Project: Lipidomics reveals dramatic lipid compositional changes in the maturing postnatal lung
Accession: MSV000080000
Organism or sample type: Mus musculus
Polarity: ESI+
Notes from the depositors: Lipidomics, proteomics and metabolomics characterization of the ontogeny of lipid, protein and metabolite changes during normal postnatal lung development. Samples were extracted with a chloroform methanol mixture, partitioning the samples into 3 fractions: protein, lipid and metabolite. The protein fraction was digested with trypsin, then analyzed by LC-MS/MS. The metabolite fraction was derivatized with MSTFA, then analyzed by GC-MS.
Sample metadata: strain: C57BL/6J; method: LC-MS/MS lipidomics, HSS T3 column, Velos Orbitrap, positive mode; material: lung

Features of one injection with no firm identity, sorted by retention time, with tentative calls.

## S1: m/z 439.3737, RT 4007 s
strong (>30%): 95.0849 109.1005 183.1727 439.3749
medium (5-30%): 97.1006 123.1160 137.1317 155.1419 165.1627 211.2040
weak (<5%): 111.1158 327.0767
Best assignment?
Ion formula probably C27H51O4+. Class: Glycerolipids.
Peaks:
- 95.0849 = C7H11+
- 97.1006 = C7H13+
- 109.1005 = C8H13+
- 123.1160 = C9H15+
- 137.1317 = C10H17+
- 155.1419 = C10H19O+
- 165.1627 = C12H21+
- 183.1727 = C12H23O+
- 211.2040 = C14H27O+
- 439.3749 = C27H51O4+ (precursor)

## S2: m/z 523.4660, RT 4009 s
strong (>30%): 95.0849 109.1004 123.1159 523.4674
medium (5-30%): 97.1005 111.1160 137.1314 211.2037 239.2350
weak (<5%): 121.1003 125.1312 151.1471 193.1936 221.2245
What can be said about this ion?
Ion formula probably C33H63O4+.
Peaks:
- 95.0849 = C7H11+
- 97.1005 = C7H13+
- 109.1004 = C8H13+
- 111.1160 = C8H15+
- 123.1159 = C9H15+
- 137.1314 = C10H17+
- 151.1471 = C11H19+
- 211.2037 = C14H27O+
- 239.2350 = C16H31O+
- 523.4674 = C33H63O4+ (precursor)

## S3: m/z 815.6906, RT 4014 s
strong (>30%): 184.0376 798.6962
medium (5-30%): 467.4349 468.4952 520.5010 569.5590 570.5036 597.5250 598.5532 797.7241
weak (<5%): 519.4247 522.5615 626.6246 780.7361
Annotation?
Ion formula probably C51H92NO6+. The selected precursor is its M+1 isotope peak.

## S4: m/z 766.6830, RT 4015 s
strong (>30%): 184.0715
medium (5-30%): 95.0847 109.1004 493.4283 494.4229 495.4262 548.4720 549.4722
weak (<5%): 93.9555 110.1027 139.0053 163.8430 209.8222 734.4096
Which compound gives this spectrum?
By mass alone: 109.1004 C8H13+, 95.0847 C7H11+.

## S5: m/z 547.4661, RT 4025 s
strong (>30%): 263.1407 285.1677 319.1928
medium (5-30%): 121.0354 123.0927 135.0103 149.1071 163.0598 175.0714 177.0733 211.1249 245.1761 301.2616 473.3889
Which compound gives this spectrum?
Ion formula C35H63O4+; adduct and structure open. This scan alone may not settle the call. Much of the strong signal is not assigned to this ion.

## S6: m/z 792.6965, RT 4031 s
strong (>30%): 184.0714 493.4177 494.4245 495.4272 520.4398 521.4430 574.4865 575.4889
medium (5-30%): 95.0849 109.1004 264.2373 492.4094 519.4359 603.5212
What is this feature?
By mass alone: 109.1004 C8H13+, 95.0849 C7H11+.

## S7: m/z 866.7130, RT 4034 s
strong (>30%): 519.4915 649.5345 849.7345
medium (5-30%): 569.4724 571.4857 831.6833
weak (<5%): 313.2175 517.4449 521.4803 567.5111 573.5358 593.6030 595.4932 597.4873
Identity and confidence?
Ion formula C55H96NO6+; adduct and structure open. This scan alone may not settle the call.

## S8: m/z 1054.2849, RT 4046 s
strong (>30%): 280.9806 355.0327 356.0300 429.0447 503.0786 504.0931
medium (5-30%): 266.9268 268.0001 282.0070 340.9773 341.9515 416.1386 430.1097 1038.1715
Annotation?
Reads as siloxane background ion. This scan alone may not settle the call.

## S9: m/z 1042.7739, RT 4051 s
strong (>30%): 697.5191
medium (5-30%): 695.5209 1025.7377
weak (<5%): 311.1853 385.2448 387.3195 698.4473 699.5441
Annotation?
Ion formula probably C69H104NO6+. This scan alone may not settle the call.

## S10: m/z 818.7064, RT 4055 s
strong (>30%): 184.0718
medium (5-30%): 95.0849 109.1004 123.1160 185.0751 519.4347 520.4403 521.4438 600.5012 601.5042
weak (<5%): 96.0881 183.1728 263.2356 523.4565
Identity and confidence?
By mass alone: 123.1160 C9H15+, 109.1004 C8H13+, 95.0849 C7H11+.

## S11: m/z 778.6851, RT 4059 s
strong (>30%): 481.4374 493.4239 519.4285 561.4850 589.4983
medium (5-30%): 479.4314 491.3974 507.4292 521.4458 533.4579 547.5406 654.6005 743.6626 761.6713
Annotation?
Ion formula C48H92NO6+; adduct and structure open.

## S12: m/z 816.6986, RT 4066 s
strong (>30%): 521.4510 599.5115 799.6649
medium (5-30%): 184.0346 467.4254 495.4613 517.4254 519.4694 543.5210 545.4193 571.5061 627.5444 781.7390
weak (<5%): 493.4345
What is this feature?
Ion formula probably C51H94NO6+.

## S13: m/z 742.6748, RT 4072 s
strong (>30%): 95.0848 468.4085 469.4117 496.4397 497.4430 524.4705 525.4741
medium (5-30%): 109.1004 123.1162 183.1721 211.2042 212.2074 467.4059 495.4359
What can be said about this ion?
By mass alone: 123.1162 C9H15+, 109.1004 C8H13+, 95.0848 C7H11+.

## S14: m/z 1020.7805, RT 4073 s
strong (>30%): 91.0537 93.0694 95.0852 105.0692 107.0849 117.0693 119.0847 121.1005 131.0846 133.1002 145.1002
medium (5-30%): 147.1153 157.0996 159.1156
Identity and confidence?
By mass alone: 159.1156 C12H15+, 157.0996 C12H13+, 147.1153 C11H15+, 145.1002 C11H13+, 133.1002 C10H13+, 131.0846 C10H11+, 121.1005 C9H13+, 119.0847 C9H11+, 117.0693 C9H9+, 107.0849 C8H11+, 105.0692 C8H9+, 95.0852 C7H11+, 93.0694 C7H9+, 91.0537 C7H7+. Often a marker: 91.0537 (benzyl or tropylium); isomers are possible.

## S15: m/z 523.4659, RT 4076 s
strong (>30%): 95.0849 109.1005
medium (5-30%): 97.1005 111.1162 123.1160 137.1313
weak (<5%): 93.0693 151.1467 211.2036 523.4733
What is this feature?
Ion formula probably C33H63O4+.
Peaks:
- 95.0849 = C7H11+
- 97.1005 = C7H13+
- 109.1005 = C8H13+
- 111.1162 = C8H15+
- 123.1160 = C9H15+
- 137.1313 = C10H17+
- 211.2036 = C14H27O+
- 523.4733 = C33H63O4+ (precursor)

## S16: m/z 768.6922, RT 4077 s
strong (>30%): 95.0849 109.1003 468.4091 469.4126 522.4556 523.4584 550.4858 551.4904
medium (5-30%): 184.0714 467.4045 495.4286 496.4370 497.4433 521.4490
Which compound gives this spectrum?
Ion formula C47H92NO6+; adduct and structure open. The selected precursor is its M+2 isotope peak.

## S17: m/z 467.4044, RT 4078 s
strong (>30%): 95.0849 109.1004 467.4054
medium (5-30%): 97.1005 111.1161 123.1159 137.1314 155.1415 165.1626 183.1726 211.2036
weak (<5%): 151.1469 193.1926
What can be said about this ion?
Ion formula probably C29H55O4+.
Peaks:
- 95.0849 = C7H11+
- 97.1005 = C7H13+
- 109.1004 = C8H13+
- 111.1161 = C8H15+
- 123.1159 = C9H15+
- 137.1314 = C10H17+
- 155.1415 = C10H19O+
- 165.1626 = C12H21+
- 183.1726 = C12H23O+
- 211.2036 = C14H27O+
- 467.4054 = C29H55O4+ (precursor)

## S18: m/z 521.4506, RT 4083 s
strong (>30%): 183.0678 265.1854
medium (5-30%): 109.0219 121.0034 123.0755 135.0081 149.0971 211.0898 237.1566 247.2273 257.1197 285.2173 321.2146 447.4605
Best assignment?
Ion formula C33H61O4+; adduct and structure open. This scan alone may not settle the call.

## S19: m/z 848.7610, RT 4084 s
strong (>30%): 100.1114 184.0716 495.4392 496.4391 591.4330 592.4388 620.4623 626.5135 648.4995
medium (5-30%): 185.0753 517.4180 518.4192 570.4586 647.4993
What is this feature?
By mass alone: 100.1114 C6H14N+.

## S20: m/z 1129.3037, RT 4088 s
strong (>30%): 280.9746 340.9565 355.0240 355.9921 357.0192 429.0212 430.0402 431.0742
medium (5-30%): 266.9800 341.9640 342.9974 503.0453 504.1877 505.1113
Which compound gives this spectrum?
Reads as siloxane background ion. This scan alone may not settle the call.

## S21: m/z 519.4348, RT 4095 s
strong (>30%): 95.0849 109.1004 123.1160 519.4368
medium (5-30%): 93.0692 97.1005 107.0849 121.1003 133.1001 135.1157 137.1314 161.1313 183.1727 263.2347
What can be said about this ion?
C33H59O4+; most likely C33H60O5 as [M+H-H2O]+. No structure assigned.
Peaks:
- 93.0692 = C7H9+
- 95.0849 = C7H11+
- 97.1005 = C7H13+
- 107.0849 = C8H11+
- 109.1004 = C8H13+
- 121.1003 = C9H13+
- 123.1160 = C9H15+
- 133.1001 = C10H13+
- 135.1157 = C10H15+
- 137.1314 = C10H17+
- 161.1313 = C12H17+
- 183.1727 = C12H23O+
- 263.2347 = C18H31O+
- 519.4368 = C33H59O4+ (precursor)

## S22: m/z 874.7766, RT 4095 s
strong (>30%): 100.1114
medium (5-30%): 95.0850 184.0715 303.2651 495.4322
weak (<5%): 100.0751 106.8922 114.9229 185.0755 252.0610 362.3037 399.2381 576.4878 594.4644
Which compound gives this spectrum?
Ion formula probably C55H104NO6+.
Peaks:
- 95.0850 = C7H11+
- 100.1114 = C6H14N+
- 184.0715 = C9H12O4+•
- 303.2651 = C21H35O+

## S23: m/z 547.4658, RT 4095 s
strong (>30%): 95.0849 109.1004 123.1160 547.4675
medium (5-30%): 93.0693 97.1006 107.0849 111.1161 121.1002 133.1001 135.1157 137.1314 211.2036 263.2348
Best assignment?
C35H63O4+; most likely C35H64O5 as [M+H-H2O]+. No structure assigned. Class: Glycerolipids.
Peaks:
- 93.0693 = C7H9+
- 95.0849 = C7H11+
- 97.1006 = C7H13+
- 107.0849 = C8H11+
- 109.1004 = C8H13+
- 111.1161 = C8H15+
- 121.1002 = C9H13+
- 123.1160 = C9H15+
- 133.1001 = C10H13+
- 135.1157 = C10H15+
- 137.1314 = C10H17+
- 211.2036 = C14H27O+
- 263.2348 = C18H31O+
- 547.4675 = C35H63O4+ (precursor)

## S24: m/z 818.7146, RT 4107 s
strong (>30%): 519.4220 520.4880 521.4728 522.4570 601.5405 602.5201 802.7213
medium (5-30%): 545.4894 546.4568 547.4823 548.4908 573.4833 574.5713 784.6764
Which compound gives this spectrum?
Ion formula probably C51H96NO6+.

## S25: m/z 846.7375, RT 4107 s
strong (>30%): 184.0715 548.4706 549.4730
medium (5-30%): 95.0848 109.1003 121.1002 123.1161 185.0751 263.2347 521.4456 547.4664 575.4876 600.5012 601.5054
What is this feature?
By mass alone: 123.1161 C9H15+, 121.1002 C9H13+, 109.1003 C8H13+, 95.0848 C7H11+.

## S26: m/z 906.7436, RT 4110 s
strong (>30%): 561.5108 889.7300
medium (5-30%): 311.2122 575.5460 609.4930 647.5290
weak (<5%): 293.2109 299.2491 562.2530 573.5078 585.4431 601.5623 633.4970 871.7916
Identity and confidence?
Ion formula probably C58H100NO6+. This scan alone may not settle the call.

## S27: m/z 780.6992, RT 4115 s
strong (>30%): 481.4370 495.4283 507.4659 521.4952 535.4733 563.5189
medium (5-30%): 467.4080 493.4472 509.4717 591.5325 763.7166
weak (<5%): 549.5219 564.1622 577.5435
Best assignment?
Ion formula probably C48H94NO6+.

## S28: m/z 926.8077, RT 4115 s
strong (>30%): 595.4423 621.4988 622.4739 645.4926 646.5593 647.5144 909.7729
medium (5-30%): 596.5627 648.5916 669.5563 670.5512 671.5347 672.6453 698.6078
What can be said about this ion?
Ion formula probably C59H108NO6+.

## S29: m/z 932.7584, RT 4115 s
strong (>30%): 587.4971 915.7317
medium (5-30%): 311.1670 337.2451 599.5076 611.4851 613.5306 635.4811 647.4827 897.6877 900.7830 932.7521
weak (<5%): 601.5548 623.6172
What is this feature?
Ion formula C60H102NO6+; adduct and structure open. This scan alone may not settle the call.
Peaks:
- 587.4971 = C38H67O4+
- 611.4851 = C39H65NO4+•
- 613.5306 = C44H69O+
